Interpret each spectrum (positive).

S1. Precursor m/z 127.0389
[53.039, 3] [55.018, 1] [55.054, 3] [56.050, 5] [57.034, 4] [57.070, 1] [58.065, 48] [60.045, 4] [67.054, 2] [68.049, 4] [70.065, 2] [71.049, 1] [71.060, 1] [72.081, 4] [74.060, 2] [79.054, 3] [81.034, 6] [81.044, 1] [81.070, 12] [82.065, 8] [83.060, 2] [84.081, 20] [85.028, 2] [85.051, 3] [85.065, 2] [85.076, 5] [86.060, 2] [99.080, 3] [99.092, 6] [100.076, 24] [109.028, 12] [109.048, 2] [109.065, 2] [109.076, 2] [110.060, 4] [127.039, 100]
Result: Mass differences fit H2O to 109.028, CH2O2 to 81.034. Small ions: 109.028 C6H5O2+, 81.034 C5H5O+, 79.054 C6H7+, 67.054 C5H7+, 57.034 C3H5O+, 55.054 C4H7+, 53.039 C4H5+. No formula scored well. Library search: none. Retention 1.5 min.

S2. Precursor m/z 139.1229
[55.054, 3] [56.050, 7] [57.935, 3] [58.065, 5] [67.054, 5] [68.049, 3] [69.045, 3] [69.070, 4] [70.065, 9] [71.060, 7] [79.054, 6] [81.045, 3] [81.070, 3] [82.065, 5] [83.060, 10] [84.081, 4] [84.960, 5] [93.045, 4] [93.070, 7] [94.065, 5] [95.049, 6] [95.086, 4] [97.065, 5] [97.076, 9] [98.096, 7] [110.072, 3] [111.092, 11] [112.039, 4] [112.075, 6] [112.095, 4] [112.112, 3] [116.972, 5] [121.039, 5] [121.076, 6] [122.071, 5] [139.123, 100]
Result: Best ion formula, uncertain: C8H15N2+. Retention 1.5 min.
Peaks: 55.054 = C4H7+ (C4H8N2 lost) | 56.050 = C3H6N+ (C5H9N lost) | 58.065 = C3H8N+ (C5H7N lost) | 67.054 = C5H7+ (C3H8N2 lost) | 68.049 = C4H6N+ (C4H9N lost) | 69.045 = C3H5N2+ (C5H10 lost) | 69.070 = C5H9+ (C3H6N2 lost) | 70.065 = C4H8N+ (C4H7N lost) | 71.060 = C3H7N2+ (C5H8 lost) | 79.054 = C6H7+ (C2H8N2 lost) | 81.045 = C4H5N2+ (C4H10 lost) | 81.070 = C6H9+ (C2H6N2 lost) | 82.065 = C5H8N+ (C3H7N lost) | 83.060 = C4H7N2+ (C4H8 lost) | 84.081 = C5H10N+ (C3H5N lost) | 93.070 = C7H9+ (CH6N2 lost) | 94.065 = C6H8N+ (C2H7N lost) | 95.086 = C7H11+ (CH4N2 lost) | 97.076 = C5H9N2+ (C3H6 lost) | 98.096 = C6H12N+ (C2H3N lost) | 111.092 = C6H11N2+ (C2H4 lost) | 112.112 = C7H14N+ (HCN lost) | 139.123 = C8H15N2+ precursor

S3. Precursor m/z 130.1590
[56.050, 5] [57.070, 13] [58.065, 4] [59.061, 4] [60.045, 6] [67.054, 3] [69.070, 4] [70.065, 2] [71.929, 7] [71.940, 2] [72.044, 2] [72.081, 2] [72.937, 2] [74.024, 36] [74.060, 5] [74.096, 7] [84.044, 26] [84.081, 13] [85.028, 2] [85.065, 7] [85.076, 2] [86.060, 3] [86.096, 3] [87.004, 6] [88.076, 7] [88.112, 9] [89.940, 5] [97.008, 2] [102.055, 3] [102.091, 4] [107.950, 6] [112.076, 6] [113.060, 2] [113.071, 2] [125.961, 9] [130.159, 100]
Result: Best ion formula, uncertain: C8H20N+. Retention 1.5 min.

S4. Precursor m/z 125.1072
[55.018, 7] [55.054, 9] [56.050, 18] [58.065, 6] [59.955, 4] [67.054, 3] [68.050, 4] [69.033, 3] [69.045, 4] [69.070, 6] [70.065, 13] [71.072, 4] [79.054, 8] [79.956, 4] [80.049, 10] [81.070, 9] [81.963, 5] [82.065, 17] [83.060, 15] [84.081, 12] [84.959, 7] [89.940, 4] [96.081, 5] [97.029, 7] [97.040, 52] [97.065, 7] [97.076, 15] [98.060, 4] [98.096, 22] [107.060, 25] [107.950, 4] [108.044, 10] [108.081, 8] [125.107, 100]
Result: The ion is C7H13N2+. Retention 1.5 min.
Peaks: 55.054 = C4H7+ (C3H6N2 lost) | 56.050 = C3H6N+ (C4H7N lost) | 58.065 = C3H8N+ (C4H5N lost) | 67.054 = C5H7+ (C2H6N2 lost) | 68.050 = C4H6N+ (C3H7N lost) | 69.045 = C3H5N2+ (C4H8 lost) | 69.070 = C5H9+ (C2H4N2 lost) | 70.065 = C4H8N+ (C3H5N lost) | 79.054 = C6H7+ (CH6N2 lost) | 80.049 = C5H6N+ (C2H7N lost) | 81.070 = C6H9+ (CH4N2 lost) | 82.065 = C5H8N+ (C2H5N lost) | 83.060 = C4H7N2+ (C3H6 lost) | 84.081 = C5H10N+ (C2H3N lost) | 96.081 = C6H10N+ (CH3N lost) | 97.076 = C5H9N2+ (C2H4 lost) | 98.096 = C6H12N+ (HCN lost) | 108.081 = C7H10N+ (NH3 lost) | 125.107 = C7H13N2+ precursor

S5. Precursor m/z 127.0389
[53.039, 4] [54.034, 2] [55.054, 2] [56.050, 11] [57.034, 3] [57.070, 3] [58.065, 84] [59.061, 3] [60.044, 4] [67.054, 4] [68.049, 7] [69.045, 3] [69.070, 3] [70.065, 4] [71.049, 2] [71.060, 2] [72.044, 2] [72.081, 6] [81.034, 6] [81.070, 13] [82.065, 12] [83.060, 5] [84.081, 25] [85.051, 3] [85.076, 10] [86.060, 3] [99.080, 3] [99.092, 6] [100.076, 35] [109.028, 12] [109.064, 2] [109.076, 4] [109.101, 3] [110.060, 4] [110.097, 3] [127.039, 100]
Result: Mass differences fit H2O to 109.028. Small ions: 109.028 C6H5O2+, 81.034 C5H5O+. No formula scored well. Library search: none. Retention 1.5 min.

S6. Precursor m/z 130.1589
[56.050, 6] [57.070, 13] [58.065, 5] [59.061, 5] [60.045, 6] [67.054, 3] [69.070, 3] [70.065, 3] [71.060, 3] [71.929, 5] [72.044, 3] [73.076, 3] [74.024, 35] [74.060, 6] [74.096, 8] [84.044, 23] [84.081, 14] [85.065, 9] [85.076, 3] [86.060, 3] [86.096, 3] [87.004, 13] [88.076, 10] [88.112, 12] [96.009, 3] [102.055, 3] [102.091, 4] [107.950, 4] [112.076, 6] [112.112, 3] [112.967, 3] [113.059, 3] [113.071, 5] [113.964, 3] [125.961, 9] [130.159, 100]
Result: Best ion formula, uncertain: C8H20N+. Retention 1.5 min.

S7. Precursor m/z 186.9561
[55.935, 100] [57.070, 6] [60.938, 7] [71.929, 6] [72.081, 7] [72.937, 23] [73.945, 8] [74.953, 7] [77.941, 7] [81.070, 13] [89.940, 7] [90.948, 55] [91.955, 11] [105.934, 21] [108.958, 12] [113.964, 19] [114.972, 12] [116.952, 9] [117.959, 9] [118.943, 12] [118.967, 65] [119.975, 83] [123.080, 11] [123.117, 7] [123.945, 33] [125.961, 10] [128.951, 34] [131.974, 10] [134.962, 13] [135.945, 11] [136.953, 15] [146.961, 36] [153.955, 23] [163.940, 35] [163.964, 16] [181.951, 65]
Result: Reads as inorganic or metal-containing ion. Retention 1.5 min.

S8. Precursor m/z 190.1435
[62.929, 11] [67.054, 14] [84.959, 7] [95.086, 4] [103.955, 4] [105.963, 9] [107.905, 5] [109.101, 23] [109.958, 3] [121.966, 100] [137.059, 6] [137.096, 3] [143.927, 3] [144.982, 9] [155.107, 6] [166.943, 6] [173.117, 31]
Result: C9H20NO3+; most likely C9H16O3 as [M+NH4]+. No structure assigned. Much of the strong signal is not assigned to this ion. Retention 1.5 min.

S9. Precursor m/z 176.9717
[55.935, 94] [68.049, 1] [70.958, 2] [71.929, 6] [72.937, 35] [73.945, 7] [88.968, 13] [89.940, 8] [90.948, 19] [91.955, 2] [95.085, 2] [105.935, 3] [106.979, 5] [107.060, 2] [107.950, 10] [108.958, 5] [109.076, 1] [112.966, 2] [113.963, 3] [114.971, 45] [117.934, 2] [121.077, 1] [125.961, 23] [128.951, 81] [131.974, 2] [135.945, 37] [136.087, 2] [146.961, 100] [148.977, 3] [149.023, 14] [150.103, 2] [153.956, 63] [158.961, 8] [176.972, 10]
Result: Reads as inorganic or metal-containing ion. Retention 1.5 min.

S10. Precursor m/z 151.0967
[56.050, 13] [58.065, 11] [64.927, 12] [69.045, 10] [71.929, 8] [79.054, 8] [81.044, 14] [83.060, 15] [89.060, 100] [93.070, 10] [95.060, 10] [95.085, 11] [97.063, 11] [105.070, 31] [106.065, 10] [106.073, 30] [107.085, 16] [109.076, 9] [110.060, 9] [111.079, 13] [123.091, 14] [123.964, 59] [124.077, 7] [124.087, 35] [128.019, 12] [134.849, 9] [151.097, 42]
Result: The ion is C6H15O4+. A better scan would help confirm this. Much of the strong signal is not assigned to this ion. Retention 1.5 min.

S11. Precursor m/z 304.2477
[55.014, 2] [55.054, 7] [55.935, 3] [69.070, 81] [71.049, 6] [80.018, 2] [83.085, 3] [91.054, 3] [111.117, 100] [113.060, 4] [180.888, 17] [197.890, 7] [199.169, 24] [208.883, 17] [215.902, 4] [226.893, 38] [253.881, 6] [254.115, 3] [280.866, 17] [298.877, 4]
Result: Likely 2,2,4-Trimethyl-1,3-pentadienol diisobutyrate, CC(C)C(=O)OCC(C)(C)C(OC(=O)C(C)C)C(C)C (C16H30O4, [M+NH4]+). Likely class: Carboxylic acids and derivatives. Retention 1.5 min.
Peaks: 55.054 = C4H7+ | 69.070 = C5H9+ | 71.049 = C4H7O+ (piece *C(=O)C(C)C) | 111.117 = C8H15+ | 113.060 = C6H9O2+ | 199.169 = C12H23O2+
Chance of each structure for C16H30O4 [M+NH4]+: 2,2,4-Trimethyl-1,3-pentadienol diisobutyrate, CC(C)C(=O)OCC(C)(C)C(OC(=O)C(C)C)C(C)C 72% | (3-butanoyloxy-2,2,4-trimethylpentyl) butanoate, CCCC(=O)OCC(C)(C)C(OC(=O)CCC)C(C)C 10% | 2,4,4-trimethylpentane-1,3-diyl bis(2-methylpropanoate), CC(C)C(=O)OCC(C)C(OC(=O)C(C)C)C(C)(C)C 5% | none of these 13%

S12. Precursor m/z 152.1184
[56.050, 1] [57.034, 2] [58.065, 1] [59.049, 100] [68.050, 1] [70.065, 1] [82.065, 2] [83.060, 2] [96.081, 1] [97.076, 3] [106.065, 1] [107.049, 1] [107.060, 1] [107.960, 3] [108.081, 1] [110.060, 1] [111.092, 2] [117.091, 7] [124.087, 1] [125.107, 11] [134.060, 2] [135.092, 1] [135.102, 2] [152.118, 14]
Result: The ion is C8H14N3+. A better scan would help confirm this. Retention 1.5 min.

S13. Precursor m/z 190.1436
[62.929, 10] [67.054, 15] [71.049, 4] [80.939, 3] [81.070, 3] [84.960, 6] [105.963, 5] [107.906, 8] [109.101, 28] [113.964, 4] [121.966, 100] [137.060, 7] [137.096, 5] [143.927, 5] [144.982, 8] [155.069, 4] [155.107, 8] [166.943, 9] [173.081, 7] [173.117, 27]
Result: C9H20NO3+; most likely C9H16O3 as [M+NH4]+. No structure assigned. Much of the strong signal is not assigned to this ion. Retention 1.5 min.

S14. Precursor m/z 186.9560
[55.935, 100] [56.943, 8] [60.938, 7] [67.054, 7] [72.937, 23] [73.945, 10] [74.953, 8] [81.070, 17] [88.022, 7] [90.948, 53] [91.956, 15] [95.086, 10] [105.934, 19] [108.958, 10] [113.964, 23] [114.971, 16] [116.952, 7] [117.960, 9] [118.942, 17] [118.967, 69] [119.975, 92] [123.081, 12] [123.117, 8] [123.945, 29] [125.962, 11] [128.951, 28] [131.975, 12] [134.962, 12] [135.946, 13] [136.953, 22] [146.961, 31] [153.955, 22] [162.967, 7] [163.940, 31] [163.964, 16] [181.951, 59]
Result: Reads as inorganic or metal-containing ion. Retention 1.5 min.

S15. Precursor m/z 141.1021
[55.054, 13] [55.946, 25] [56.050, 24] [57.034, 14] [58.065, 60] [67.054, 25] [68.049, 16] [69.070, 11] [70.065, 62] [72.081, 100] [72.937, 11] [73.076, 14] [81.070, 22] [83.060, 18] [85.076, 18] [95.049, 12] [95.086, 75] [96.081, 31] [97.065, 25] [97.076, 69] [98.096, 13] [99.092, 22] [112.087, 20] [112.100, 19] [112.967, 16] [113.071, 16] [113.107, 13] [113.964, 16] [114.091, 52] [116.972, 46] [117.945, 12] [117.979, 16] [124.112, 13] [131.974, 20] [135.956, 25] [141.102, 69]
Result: C7H13N2O+; most likely C7H12N2O as [M+H]+. No structure assigned. Retention 1.5 min.
Peaks: 55.054 = C4H7+ (C3H6N2O lost) | 56.050 = C3H6N+ (C4H7NO lost) | 57.034 = C3H5O+ (C4H8N2 lost) | 58.065 = C3H8N+ (C4H5NO lost) | 67.054 = C5H7+ (C2H6N2O lost) | 68.049 = C4H6N+ (C3H7NO lost) | 69.070 = C5H9+ (C2H4N2O lost) | 70.065 = C4H8N+ (C3H5NO lost) | 72.081 = C4H10N+ (C3H3NO lost) | 73.076 = C3H9N2+ (C4H4O lost) | 81.070 = C6H9+ (CH4N2O lost) | 83.060 = C4H7N2+ (C3H6O lost) | 85.076 = C4H9N2+ (C3H4O lost) | 95.049 = C6H7O+ (CH6N2 lost) | 96.081 = C6H10N+ (CH3NO lost) | 97.065 = C6H9O+ (CH4N2 lost) | 97.076 = C5H9N2+ (C2H4O lost) | 98.096 = C6H12N+ (HNCO lost) | 99.092 = C5H11N2+ (C2H2O lost) | 113.071 = C5H9N2O+ (C2H4 lost) | 113.107 = C6H13N2+ (CO lost) | 114.091 = C6H12NO+ (HCN lost) | 141.102 = C7H13N2O+ precursor

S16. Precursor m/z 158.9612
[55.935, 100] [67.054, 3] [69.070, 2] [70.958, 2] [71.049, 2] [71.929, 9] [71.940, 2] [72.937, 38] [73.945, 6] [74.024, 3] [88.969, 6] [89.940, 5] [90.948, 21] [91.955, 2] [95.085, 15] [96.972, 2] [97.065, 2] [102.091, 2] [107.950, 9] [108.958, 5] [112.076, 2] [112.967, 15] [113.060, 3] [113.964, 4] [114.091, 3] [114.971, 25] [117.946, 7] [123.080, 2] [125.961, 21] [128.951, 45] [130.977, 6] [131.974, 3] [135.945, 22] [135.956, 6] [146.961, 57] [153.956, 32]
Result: Reads as inorganic or metal-containing ion. Retention 1.5 min.

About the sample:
Instrument: Q Exactive
Run type: blank
Title: BAAT knockout mouse metabolome
Tags: Mouse, bile acid, BAAT
